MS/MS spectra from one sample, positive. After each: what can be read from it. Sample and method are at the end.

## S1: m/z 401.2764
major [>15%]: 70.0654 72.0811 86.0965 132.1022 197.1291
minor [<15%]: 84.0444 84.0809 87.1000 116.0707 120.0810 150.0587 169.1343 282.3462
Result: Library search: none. Formula candidates: C19H37N4O5+ (86% of fragment height). The first would be C19H36N4O5 as [M+H]+. If C19H37N4O5+: fragment formulas: 197.1291 C10H17N2O2+, 169.1343 C9H17N2O+, 132.1022 C6H14NO2+, 120.0810 C8H10N+, 116.0707 C5H10NO2+, 86.0965 C5H12N+, 84.0809 C5H10N+, 84.0444 C4H6NO+, 72.0811 C4H10N+, 70.0654 C4H8N+. It comes off at 185 s.

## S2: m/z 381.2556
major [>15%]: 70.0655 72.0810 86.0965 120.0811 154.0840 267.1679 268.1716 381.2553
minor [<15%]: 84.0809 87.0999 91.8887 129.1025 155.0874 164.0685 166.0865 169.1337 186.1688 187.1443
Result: Best ion formula, uncertain: C18H35N3NaO4+. The selected precursor is its M+1 isotope peak. Confidence 0.72. It comes off at 173 s.

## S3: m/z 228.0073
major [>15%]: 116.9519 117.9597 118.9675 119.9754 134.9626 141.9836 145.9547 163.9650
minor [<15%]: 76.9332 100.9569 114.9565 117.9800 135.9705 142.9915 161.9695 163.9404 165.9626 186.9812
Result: Likely inorganic or metal-containing ion. Confidence 0.80. It comes off at 501 s.

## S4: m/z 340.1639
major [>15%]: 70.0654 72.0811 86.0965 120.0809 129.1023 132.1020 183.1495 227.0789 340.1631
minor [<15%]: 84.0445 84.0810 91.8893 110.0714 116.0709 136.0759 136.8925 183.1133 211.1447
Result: Tentatively H-ile-trp-oh, CCC(C)C(N)C(=O)NC(Cc1c[nH]c2ccccc12)C(=O)O or a related isomer (C17H23N3O3, [M+Na]+). Confidence 0.53. It comes off at 169 s.
Structure candidates for C17H23N3O3 [M+Na]+, most likely first: H-ile-trp-oh, CCC(C)C(N)C(=O)NC(Cc1c[nH]c2ccccc12)C(=O)O: 0.11 | Leu-Trp, CC(C)CC(N)C(=O)NC(Cc1c[nH]c2ccccc12)C(=O)O: 0.03 | other: 0.86
Assigned peaks: 70.0654: C4H8N+ | 72.0811: C4H10N+ | 84.0445: C4H6NO+ | 84.0810: C5H10N+ | 86.0965: C5H12N+ | 110.0714: C5H8N3+ | 116.0709: C5H10NO2+ | 120.0809: C8H10N+ | 129.1023: C6H13N2O+ | 132.1020: C6H14NO2+ | 136.0759: C8H10NO+ | 183.1133: C9H15N2O2+ | 183.1495: C10H19N2O+ | 211.1447: C11H19N2O2+ | 227.0789: C11H12N2NaO2+ | 340.1631: precursor

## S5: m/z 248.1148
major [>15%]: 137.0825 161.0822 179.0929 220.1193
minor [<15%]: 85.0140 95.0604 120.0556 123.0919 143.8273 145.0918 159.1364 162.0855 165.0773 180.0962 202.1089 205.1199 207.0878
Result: Best ion formula, uncertain: C11H14N5O2+. Confidence 0.61. It comes off at 478 s.
Assigned peaks: 95.0604: C5H7N2+ | 120.0556: C6H6N3+ | 137.0825: C6H9N4+ | 161.0822: C8H9N4+ (C3H5NO2 lost) | 165.0773: C7H9N4O+ (C4H5NO lost) | 179.0929: C8H11N4O+ (C3H3NO lost) | 202.1089: C10H12N5+ (CH2O2 lost) | 207.0878: C9H11N4O2+ (C2H3N lost) | 220.1193: C10H14N5O+ (CO lost)

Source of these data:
Sample origin: Enterococcus faecium
Instrument: Q Exactive
Study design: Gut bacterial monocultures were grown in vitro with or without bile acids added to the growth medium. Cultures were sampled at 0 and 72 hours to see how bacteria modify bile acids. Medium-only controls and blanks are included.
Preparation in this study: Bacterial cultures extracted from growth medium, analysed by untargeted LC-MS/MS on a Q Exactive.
Sample: treatment: bile acids added; strain: G000174395 | Enterococcus faecium TX1330; material: bacterial culture; time: 0 h
Data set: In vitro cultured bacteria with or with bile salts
